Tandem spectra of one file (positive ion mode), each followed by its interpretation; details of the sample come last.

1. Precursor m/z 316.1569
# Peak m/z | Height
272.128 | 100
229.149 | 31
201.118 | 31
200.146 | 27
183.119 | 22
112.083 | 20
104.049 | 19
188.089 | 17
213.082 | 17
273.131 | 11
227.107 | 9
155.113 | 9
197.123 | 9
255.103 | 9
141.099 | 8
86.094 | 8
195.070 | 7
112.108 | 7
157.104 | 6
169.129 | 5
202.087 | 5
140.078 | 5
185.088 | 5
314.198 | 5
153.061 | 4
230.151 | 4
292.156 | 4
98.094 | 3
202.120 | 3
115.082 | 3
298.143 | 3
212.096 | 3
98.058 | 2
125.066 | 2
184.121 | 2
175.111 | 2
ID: Formula candidates: C15H26NO4S+ (68% of fragment height). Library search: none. It comes off at 137 s.

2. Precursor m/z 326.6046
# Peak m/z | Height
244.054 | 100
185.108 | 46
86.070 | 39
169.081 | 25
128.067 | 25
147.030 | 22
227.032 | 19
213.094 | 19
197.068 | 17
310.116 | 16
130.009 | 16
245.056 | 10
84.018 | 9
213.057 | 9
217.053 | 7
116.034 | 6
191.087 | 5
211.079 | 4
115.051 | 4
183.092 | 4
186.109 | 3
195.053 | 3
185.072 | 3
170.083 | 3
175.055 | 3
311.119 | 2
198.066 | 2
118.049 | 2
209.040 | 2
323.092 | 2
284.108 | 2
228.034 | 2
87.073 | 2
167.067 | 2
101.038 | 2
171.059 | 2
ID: Low-mass fragments fit 116.034 C4H6NO3+, 86.070 C3H8N3+. Formula: undetermined. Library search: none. It comes off at 149 s.

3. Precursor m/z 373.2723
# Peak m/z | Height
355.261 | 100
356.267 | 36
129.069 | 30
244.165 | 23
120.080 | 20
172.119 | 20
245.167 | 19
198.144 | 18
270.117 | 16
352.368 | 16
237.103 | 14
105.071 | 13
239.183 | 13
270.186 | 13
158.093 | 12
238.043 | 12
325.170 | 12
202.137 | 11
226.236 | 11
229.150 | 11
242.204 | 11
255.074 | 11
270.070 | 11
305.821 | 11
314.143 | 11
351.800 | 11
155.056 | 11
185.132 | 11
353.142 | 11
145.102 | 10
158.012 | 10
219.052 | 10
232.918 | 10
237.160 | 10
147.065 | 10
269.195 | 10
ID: Neutral losses: H2O to 355.261. Formula candidates: C19H37N2O5+ (57% of fragment height). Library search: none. It comes off at 212 s.

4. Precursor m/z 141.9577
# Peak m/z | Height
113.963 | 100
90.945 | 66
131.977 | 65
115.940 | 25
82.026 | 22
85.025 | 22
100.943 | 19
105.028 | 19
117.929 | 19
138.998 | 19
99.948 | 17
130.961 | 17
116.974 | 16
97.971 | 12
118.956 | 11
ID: Neutral losses: CO to 113.963, C2H2O to 99.948. Formula: undetermined. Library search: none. It comes off at 681 s.

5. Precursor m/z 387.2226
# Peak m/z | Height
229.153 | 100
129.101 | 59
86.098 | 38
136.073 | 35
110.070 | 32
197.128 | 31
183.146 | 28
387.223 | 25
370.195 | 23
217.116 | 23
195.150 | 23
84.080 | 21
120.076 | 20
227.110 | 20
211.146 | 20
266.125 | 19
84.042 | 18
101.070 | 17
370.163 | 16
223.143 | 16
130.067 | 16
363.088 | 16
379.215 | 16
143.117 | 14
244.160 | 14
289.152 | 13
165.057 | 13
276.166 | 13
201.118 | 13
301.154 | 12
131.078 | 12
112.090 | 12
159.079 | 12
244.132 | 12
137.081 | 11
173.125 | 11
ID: Neutral losses: NH3 to 370.195. Low-mass fragments fit 101.070 C4H9N2O+, 84.080 C5H10N+. Possible markers: 84.080 (lysine or pipecolate immonium). Formula: undetermined. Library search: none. It comes off at 100 s.

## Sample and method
Study organism: Escherichia coli
Mass spectrometer: maXis 4G
Study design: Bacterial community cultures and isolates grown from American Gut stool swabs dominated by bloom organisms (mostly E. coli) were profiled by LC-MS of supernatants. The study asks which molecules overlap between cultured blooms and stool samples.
Material: culture supernatant
Medium: tryptic soy broth
Extract: solid-phase extraction, methanol eluate
Study: AMG Bloom Attack
